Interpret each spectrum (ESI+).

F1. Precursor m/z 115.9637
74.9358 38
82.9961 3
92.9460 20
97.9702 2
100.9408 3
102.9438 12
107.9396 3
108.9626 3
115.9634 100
Likely inorganic or metal-containing ion. This scan alone may not settle the call. (p = 0.72). Retention time: 14.7 min.

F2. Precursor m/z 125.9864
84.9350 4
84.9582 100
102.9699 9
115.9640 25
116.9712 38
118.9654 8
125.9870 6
Likely inorganic or metal-containing ion. (p = 0.80). Retention time: 14.7 min.

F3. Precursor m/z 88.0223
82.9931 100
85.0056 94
Composition C3H6NS+; not identified further. This scan alone may not settle the call. Retention time: 14.7 min.

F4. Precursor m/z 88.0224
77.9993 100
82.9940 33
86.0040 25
Tentative composition C3H6NS+. This scan alone may not settle the call. Retention time: 14.7 min.

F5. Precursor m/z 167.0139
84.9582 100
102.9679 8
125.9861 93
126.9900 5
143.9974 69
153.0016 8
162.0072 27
Likely inorganic or metal-containing ion. (p = 0.80). Retention time: 14.8 min.

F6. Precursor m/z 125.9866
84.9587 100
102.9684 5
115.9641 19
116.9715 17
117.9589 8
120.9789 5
Likely inorganic or metal-containing ion. (p = 0.80). Retention time: 14.8 min.

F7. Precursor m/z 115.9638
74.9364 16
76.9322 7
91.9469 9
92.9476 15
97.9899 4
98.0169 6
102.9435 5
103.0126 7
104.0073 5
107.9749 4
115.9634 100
Likely inorganic or metal-containing ion. This scan alone may not settle the call. (p = 0.59). Retention time: 14.8 min.

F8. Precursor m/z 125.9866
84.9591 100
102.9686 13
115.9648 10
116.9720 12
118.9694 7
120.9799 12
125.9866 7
Likely inorganic or metal-containing ion. (p = 0.80). Retention time: 14.8 min.

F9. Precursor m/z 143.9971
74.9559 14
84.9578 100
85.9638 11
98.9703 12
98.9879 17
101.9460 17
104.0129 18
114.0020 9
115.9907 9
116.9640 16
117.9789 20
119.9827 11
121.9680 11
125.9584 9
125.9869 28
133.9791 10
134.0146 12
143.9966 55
Likely inorganic or metal-containing ion. This scan alone may not settle the call. (p = 0.78). Retention time: 14.8 min.

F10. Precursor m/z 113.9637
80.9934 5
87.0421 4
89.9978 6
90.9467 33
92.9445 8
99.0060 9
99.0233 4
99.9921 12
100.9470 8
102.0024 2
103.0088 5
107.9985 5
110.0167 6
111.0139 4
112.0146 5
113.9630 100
Probably not a sample metabolite as such: iron adduct ion, FeC2H4NO+. This scan alone may not settle the call. (p = 0.95). Retention time: 14.8 min.

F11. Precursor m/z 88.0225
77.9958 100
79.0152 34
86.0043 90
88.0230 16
Composition C3H6NS+; not identified further. This scan alone may not settle the call. Retention time: 14.8 min.

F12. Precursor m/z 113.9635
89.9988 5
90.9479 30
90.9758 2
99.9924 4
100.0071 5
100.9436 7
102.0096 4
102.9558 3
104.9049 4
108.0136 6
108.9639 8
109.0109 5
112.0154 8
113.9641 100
Probably not a sample metabolite as such: iron adduct ion, FeC2H4NO+. This scan alone may not settle the call. (p = 0.95). Retention time: 14.8 min.

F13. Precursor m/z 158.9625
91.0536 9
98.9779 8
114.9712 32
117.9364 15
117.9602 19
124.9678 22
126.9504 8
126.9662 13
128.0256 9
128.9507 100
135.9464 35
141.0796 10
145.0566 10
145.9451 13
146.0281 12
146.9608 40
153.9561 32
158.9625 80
Likely inorganic or metal-containing ion. (p = 0.80). Retention time: 14.8 min.

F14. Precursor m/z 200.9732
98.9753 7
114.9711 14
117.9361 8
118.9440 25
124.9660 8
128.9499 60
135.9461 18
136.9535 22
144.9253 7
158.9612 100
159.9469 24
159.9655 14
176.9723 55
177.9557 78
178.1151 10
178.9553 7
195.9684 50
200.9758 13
Likely inorganic or metal-containing ion. (p = 0.80). Retention time: 14.8 min.

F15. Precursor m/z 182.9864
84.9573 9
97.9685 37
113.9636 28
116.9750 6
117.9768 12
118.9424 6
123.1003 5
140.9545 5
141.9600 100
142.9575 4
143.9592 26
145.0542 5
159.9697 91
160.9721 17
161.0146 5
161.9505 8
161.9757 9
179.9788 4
Likely inorganic or metal-containing ion. (p = 0.80). Retention time: 14.8 min.

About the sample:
Source: Mus musculus
Acquired on: maXis
Time: 11 months
Treatment: high-fat diet
Material: feces
Health: obese no IgA
Strain: C57Bl/6
Extract: ethanol-water (9:1)
Method: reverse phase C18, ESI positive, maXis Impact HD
Antibiotics: none
Genotype: Iga knockout
Dataset: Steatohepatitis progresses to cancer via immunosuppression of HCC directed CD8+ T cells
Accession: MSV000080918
